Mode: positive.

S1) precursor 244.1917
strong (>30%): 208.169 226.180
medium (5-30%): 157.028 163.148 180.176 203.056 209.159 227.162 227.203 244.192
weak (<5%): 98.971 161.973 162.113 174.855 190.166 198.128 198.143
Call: C13H26NO3+; most likely C13H25NO3 as [M+H]+. No structure assigned. (p = 0.83). RT 26.0 min.

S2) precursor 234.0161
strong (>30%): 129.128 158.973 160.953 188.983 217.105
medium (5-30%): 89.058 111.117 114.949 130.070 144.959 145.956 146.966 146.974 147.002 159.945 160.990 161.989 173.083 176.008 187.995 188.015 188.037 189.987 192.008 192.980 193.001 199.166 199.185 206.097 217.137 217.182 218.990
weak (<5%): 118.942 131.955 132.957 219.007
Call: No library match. No formula scored well. RT 26.2 min.

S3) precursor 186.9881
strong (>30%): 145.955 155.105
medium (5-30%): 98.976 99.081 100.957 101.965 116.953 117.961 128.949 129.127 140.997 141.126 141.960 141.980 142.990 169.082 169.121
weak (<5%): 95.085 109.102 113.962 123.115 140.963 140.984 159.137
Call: Reads as inorganic or metal-containing ion. (p = 0.80). RT 26.4 min.

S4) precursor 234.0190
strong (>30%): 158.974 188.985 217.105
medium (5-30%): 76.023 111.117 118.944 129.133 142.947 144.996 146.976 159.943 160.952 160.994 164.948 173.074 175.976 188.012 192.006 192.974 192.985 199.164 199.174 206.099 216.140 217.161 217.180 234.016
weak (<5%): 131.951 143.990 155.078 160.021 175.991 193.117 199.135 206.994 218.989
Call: Reads as inorganic or metal-containing ion. A better scan would help confirm this. (p = 0.69). RT 26.4 min.

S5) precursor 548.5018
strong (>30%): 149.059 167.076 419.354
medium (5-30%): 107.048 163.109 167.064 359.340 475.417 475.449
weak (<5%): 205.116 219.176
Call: [M+NH4]+ of C35H62O3; probably Irganox 1076, CCCCCCCCCCCCCCCCCCOC(=O)CCc1cc(C(C)(C)C)c(O)c(C(C)(C)C)c1 or a near isomer. Likely class: Fatty Acyls. (p = 0.71). RT 29.4 min.
Chance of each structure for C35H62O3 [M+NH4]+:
  Irganox 1076, CCCCCCCCCCCCCCCCCCOC(=O)CCc1cc(C(C)(C)C)c(O)c(C(C)(C)C)c1 (0.71)
  octadecyl 3-(2,3-ditert-butyl-4-hydroxyphenyl)propanoate, CCCCCCCCCCCCCCCCCCOC(=O)CCc1ccc(O)c(C(C)(C)C)c1C(C)(C)C (0.03)
  not listed (0.26)

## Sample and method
Mass spectrometer: TripleTOF 5600
Material: culture medium
Method: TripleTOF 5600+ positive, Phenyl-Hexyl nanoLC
Treatment: 5.13 M NaCl
Run type: medium control
Dataset: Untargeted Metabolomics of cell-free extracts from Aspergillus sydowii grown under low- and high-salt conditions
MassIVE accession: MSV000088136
